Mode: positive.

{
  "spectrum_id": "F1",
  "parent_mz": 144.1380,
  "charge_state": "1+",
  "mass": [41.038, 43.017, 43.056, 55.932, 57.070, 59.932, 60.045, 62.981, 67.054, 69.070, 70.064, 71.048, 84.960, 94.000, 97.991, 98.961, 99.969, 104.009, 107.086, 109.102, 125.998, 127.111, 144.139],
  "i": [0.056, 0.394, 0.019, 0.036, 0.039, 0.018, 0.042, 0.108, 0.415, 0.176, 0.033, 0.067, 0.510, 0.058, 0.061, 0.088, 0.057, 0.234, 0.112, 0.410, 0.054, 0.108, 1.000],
  "label": ["C3H5+ loss of C5H13NO", "C2H3O+ loss of C6H15N", "", "", "C4H9+ loss of C4H9NO", "", "C2H6NO+ loss of C6H12", "", "C5H7+ loss of C3H11NO", "C5H9+ loss of C3H9NO", "C4H8N+ loss of C4H10O", "C4H7O+ loss of C4H11N", "", "", "", "", "", "", "", "C8H13+ loss of H2O + NH3", "", "C8H15O+ loss of NH3", "precursor"]
}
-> The ion is C8H18NO+. (p = 1.00). Observed at 2.7 min.

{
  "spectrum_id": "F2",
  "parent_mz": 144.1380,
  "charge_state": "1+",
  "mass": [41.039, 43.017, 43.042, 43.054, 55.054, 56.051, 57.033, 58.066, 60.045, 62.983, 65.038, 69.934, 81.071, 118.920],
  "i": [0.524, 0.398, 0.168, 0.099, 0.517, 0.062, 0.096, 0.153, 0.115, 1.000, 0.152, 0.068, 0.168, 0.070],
  "label": ["C3H5+ loss of C5H13NO", "C2H3O+ loss of C6H15N", "", "C3H7+ loss of C5H11NO", "C4H7+ loss of C4H11NO", "", "C3H5O+ loss of C5H13N", "C3H8N+ loss of C5H10O", "C2H6NO+ loss of C6H12", "", "C5H5+ loss of C3H13NO", "", "", ""]
}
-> C8H18NO+; most likely C8H17NO as [M+H]+. No structure assigned. (p = 0.81). Observed at 2.7 min.

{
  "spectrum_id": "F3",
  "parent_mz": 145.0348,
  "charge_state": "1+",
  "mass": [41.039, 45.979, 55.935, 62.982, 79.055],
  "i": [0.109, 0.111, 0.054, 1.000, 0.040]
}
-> Likely inorganic or metal-containing ion. (p = 0.80). Observed at 2.7 min.

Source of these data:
Sample origin: Phaeobacter piscinae
MS platform: 6540 Q-TOF LC/MS
Run details: genome: PRJNA266107; strain: S26; time: 17 h
Title: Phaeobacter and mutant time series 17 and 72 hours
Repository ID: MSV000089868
